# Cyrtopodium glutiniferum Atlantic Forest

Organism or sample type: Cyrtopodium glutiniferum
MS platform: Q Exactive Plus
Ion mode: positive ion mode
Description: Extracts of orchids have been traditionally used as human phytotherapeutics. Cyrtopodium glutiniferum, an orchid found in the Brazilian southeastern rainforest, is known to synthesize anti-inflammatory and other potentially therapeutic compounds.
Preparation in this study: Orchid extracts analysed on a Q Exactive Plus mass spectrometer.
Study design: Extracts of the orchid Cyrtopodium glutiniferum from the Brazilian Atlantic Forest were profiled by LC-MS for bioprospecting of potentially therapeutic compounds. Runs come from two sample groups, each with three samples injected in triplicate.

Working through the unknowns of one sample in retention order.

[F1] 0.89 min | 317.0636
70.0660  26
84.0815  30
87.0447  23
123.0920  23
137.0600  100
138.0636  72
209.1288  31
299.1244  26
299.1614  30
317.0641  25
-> Fragments with one fitting formula: 123.0920 C7H11N2+, 87.0447 C4H7O2+, 84.0815 C5H10N+. Often a marker: 84.0815 (lysine or pipecolate immonium); isomers are possible.

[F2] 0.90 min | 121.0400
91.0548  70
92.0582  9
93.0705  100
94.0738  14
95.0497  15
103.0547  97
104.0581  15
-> Ion formula C6H5N2O+; adduct and structure open. A better scan would help confirm this. Some main peaks are unassigned, so the spectrum may be mixed.

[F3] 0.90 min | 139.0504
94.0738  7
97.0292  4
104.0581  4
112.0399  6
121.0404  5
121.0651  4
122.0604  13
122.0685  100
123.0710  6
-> Ion formula C6H7N2O2+; adduct and structure open. A better scan would help confirm this. Some main peaks are unassigned, so the spectrum may be mixed.
